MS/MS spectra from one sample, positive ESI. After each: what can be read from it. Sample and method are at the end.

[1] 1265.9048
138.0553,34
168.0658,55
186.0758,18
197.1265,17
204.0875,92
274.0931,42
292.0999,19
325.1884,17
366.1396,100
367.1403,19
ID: Small ions: 168.0658 C8H10NO3+, 138.0553 C7H8NO2+. Eluted at 4.4 min.

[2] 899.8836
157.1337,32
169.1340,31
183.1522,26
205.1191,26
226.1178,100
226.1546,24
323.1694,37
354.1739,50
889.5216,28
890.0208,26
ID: Small ions: 169.1340 C9H17N2O+, 157.1337 C8H17N2O+. Eluted at 4.7 min.

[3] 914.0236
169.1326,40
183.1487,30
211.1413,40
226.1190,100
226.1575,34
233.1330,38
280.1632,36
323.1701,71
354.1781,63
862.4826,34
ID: Unassigned. Eluted at 4.7 min.

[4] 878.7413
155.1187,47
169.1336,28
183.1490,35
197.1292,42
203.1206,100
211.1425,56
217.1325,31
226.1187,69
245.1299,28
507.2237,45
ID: Small ions: 169.1336 C9H17N2O+. Eluted at 4.8 min.

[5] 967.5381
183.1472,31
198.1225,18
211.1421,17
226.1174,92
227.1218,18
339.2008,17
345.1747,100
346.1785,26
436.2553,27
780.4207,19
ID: [M+CH3CN+H]+ of C47H75NO17; a weak lead is Nystatin, CC1C=CC=CCCC=CC=CC=CC=CC(OC2OC(C)C(O)C(N)C2O)CC2OC(O)(CC(O)C(O)CCC(O)CC(O)CC(O)CC(=O)OC(C)C(C)C1O)CC(O)C2C(=O)O or something close to it. This ion alone may not settle the call. Eluted at 4.8 min.
Annotated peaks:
339.2008 C15H31O8+
345.1747 C13H29O10+
436.2553 C20H38NO9+
780.4207 C36H64N2O16+•

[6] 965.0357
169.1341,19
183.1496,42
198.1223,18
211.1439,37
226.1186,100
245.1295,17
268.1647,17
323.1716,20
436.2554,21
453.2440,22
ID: Small ions: 169.1341 C9H17N2O+. Eluted at 4.9 min.

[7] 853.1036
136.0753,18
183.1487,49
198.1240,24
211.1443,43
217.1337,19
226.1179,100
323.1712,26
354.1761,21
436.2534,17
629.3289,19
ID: Unassigned. Eluted at 5.0 min.

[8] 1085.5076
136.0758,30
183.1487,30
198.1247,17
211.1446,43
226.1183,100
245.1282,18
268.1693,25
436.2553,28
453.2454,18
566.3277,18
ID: Small ions: 136.0758 C8H10NO+. Possible markers: 136.0758 (tyrosine immonium). Eluted at 5.0 min.

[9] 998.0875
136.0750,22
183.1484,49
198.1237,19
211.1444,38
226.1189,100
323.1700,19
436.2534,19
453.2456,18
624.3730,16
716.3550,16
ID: Unassigned. Eluted at 5.0 min.

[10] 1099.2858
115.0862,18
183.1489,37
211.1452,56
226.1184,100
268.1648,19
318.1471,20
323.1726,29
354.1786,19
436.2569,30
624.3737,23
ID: Small ions: 115.0862 C5H11N2O+. Eluted at 5.0 min.

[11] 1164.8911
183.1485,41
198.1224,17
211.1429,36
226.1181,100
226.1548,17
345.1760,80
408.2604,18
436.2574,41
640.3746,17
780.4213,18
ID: Unassigned. Eluted at 5.1 min.

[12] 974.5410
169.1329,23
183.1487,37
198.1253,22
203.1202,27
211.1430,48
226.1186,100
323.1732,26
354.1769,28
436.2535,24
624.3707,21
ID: Unknown. Eluted at 5.1 min.

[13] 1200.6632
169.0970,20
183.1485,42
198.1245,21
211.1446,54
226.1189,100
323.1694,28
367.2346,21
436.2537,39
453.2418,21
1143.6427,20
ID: No annotation. Eluted at 5.2 min.

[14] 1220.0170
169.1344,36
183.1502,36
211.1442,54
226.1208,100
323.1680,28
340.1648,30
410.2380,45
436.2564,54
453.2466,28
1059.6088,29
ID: Not annotated. Eluted at 5.2 min.

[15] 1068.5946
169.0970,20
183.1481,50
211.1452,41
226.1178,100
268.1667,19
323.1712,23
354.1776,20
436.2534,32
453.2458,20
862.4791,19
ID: Small ions: 169.0970 C8H13N2O2+. Eluted at 5.2 min.

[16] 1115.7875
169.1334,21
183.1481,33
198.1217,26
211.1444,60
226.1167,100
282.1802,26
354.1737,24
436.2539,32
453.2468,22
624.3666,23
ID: Small ions: 169.1334 C9H17N2O+. Eluted at 5.3 min.

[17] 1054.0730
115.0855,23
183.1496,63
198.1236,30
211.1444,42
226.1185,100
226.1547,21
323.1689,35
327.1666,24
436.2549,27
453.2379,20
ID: Unknown. Eluted at 5.3 min.

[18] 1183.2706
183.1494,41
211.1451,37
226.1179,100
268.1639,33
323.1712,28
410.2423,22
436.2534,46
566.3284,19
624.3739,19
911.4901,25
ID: Unknown. Eluted at 5.4 min.

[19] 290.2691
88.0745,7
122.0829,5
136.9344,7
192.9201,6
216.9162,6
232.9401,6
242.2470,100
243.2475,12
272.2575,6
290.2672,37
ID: Ion formula probably C16H36NO3+. This scan alone may not settle the call. Eluted at 5.4 min.
Annotated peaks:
242.2470 C15H32NO+ loss of CH4O2
272.2575 C16H34NO2+ loss of H2O
290.2672 precursor

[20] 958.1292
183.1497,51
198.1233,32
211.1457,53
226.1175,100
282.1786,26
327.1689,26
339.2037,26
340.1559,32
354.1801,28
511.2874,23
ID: Unknown. Eluted at 5.4 min.

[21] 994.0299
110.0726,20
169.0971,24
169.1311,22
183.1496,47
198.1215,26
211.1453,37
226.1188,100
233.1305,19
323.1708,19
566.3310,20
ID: Small ions: 169.0971 C8H13N2O2+. Eluted at 5.5 min.

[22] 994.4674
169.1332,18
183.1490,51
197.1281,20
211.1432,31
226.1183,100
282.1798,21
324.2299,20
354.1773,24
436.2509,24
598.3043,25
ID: Unassigned. Eluted at 5.6 min.

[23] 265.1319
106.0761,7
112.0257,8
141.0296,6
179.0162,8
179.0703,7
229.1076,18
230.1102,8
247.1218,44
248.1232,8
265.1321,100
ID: Ion formula probably C17H17N2O+. This scan alone may not settle the call. Eluted at 6.1 min.

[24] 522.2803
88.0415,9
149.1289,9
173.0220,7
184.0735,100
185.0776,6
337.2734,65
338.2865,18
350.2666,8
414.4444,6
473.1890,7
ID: Ion formula probably C24H45NO9P+. Likely class: Glycerophospholipids. This scan alone may not settle the call. Eluted at 6.2 min.
Annotated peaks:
184.0735 C5H15NO4P+
337.2734 C21H37O3+ loss of C3H8NO6P

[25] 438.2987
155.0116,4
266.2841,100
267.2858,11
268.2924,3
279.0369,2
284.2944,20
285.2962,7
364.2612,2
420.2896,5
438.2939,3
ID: A weak lead: LPE O-16:1, C21H44NO6P, [M+H]+. This scan alone may not settle the call. Eluted at 6.6 min.
Annotated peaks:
266.2841 C18H36N+ loss of C3H9O6P
284.2944 C18H38NO+ loss of C3H7O5P
438.2939 precursor

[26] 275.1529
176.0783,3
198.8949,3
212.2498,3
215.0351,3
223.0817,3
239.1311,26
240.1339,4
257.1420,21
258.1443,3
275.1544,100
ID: Neutral losses: H2O to 257.1420, 2 H2O to 239.1311. Eluted at 7.0 min.

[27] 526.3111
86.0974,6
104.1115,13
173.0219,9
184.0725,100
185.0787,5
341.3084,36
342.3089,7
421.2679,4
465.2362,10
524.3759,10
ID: A weak lead: LPS 18:0, C24H48NO9P, [M+H]+. This scan alone may not settle the call. Eluted at 7.1 min.
Annotated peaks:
184.0725 C5H15NO4P+

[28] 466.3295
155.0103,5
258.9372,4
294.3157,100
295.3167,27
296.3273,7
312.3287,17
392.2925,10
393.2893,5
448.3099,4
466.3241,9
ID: Probably LPE O-18:1, C23H48NO6P, as [M+H]+. This scan alone may not settle the call. Eluted at 7.3 min.
Annotated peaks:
155.0103 C3H8O5P+
294.3157 C20H40N+ loss of C3H9O6P
392.2925 C20H43NO4P+ loss of C3H6O2
466.3241 precursor

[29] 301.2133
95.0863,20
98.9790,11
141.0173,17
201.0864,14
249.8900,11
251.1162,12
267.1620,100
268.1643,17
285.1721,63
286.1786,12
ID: Ion formula probably C18H30NaO2+. This scan alone may not settle the call. Some main peaks are unassigned, so the spectrum may be mixed. Eluted at 7.7 min.

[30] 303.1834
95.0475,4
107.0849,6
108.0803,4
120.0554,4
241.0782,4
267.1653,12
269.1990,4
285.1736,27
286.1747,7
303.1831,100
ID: Neutral losses: H2O to 285.1736. Small ions: 108.0803 C7H10N+, 107.0849 C8H11+. Eluted at 7.7 min.

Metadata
Organism or sample type: Homo sapiens
MS platform: maXis
Study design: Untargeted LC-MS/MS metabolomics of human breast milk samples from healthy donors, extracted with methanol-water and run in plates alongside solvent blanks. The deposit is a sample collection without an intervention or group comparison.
Run details: method: positive ESI, C18 RP-UPLC, maXis Impact, 5 uL injection; extract: methanol-water (4:1); material: breast milk; clinical group: healthy
Tags: breast milk, GNPS, SEED CMI
MassIVE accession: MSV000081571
